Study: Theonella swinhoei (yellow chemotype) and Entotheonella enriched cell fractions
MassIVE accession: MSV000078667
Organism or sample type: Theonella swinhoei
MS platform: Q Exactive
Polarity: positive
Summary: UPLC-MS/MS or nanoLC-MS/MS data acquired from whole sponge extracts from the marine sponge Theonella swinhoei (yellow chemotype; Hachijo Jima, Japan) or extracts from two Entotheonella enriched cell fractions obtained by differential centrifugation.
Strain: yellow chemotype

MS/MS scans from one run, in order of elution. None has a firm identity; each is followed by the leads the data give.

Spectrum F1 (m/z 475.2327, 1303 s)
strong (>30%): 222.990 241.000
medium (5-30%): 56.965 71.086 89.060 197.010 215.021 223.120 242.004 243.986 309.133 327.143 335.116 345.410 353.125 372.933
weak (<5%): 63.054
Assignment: Low-mass fragments fit 89.060 C4H9O2+, 71.086 C5H11+. Formula: undetermined. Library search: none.

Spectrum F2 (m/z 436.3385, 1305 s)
strong (>30%): 149.022 [C8H5O3+]
medium (5-30%): 57.070 [C4H9+] 71.086 [C5H11+] 150.026 167.033 [C8H7O4+]
Assignment: Ion C26H46NO4+, likely [M+NH4]+ of C26H42O4; structure open. Class: Benzene and substituted derivatives. Confidence 0.92.
Chance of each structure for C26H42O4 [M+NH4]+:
Dinonyl phthalate, CCCCCCCCCOC(=O)c1ccccc1C(=O)OCCCCCCCCC: 0.11
Octyl decyl phthalate, CCCCCCCCCCOC(=O)c1ccccc1C(=O)OCCCCCCCC: 0.05
1-O-heptyl 2-O-undecyl benzene-1,2-dicarboxylate, CCCCCCCCCCCOC(=O)c1ccccc1C(=O)OCCCCCCC: 0.04
bis(2-ethylheptyl) benzene-1,2-dicarboxylate, CCCCCC(CC)COC(=O)c1ccccc1C(=O)OCC(CC)CCCCC: 0.03
something else: 0.77

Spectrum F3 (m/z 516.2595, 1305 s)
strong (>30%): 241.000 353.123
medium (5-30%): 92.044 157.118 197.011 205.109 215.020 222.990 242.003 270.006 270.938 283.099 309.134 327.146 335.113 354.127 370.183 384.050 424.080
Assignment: Ranked ion formulas (unconfirmed): C25H42NO8S+, score 0.16. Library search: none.

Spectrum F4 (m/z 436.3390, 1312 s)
strong (>30%): 149.022 [C8H5O3+]
medium (5-30%): 57.070 [C4H9+] 71.086 [C5H11+] 150.025 167.032 [C8H7O4+]
Assignment: Ion C26H46NO4+, likely [M+NH4]+ of C26H42O4; structure open. Class: Benzene and substituted derivatives. Confidence 0.92.
Chance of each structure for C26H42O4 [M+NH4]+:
Dinonyl phthalate, CCCCCCCCCOC(=O)c1ccccc1C(=O)OCCCCCCCCC: 0.11
Octyl decyl phthalate, CCCCCCCCCCOC(=O)c1ccccc1C(=O)OCCCCCCCC: 0.05
1-O-heptyl 2-O-undecyl benzene-1,2-dicarboxylate, CCCCCCCCCCCOC(=O)c1ccccc1C(=O)OCCCCCCC: 0.04
bis(2-ethylheptyl) benzene-1,2-dicarboxylate, CCCCCC(CC)COC(=O)c1ccccc1C(=O)OCC(CC)CCCCC: 0.03
something else: 0.77

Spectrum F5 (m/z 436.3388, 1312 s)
strong (>30%): 149.022 [C8H5O3+]
medium (5-30%): 57.070 [C4H9+] 71.086 [C5H11+] 150.025 167.032 [C8H7O4+]
Assignment: Ion C26H46NO4+, likely [M+NH4]+ of C26H42O4; structure open. Class: Benzene and substituted derivatives. Confidence 0.92.
Chance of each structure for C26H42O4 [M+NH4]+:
Dinonyl phthalate, CCCCCCCCCOC(=O)c1ccccc1C(=O)OCCCCCCCCC: 0.11
Octyl decyl phthalate, CCCCCCCCCCOC(=O)c1ccccc1C(=O)OCCCCCCCC: 0.05
1-O-heptyl 2-O-undecyl benzene-1,2-dicarboxylate, CCCCCCCCCCCOC(=O)c1ccccc1C(=O)OCCCCCCC: 0.04
bis(2-ethylheptyl) benzene-1,2-dicarboxylate, CCCCCC(CC)COC(=O)c1ccccc1C(=O)OCC(CC)CCCCC: 0.03
something else: 0.77

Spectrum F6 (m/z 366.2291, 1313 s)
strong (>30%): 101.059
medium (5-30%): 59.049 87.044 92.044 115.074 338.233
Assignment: Low-mass fragments fit 101.059 C5H9O2+, 87.044 C4H7O2+, 59.049 C3H7O+. Formula: undetermined. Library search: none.

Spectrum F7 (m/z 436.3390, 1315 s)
strong (>30%): 149.022 [C8H5O3+]
medium (5-30%): 57.070 [C4H9+] 71.086 [C5H11+] 150.025 167.033 [C8H7O4+]
Assignment: Ion C26H46NO4+, likely [M+NH4]+ of C26H42O4; structure open. Class: Benzene and substituted derivatives. Confidence 0.92.
Chance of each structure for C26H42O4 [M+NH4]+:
Dinonyl phthalate, CCCCCCCCCOC(=O)c1ccccc1C(=O)OCCCCCCCCC: 0.11
Octyl decyl phthalate, CCCCCCCCCCOC(=O)c1ccccc1C(=O)OCCCCCCCC: 0.05
1-O-heptyl 2-O-undecyl benzene-1,2-dicarboxylate, CCCCCCCCCCCOC(=O)c1ccccc1C(=O)OCCCCCCC: 0.04
bis(2-ethylheptyl) benzene-1,2-dicarboxylate, CCCCCC(CC)COC(=O)c1ccccc1C(=O)OCC(CC)CCCCC: 0.03
something else: 0.77

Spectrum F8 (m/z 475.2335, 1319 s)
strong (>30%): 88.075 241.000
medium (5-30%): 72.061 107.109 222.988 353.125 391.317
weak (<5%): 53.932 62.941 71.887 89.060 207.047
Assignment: Low-mass fragments fit 88.075 C4H10NO+. Ranked ion formulas (unconfirmed): C18H36N4NaO9+, score 0.08. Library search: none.
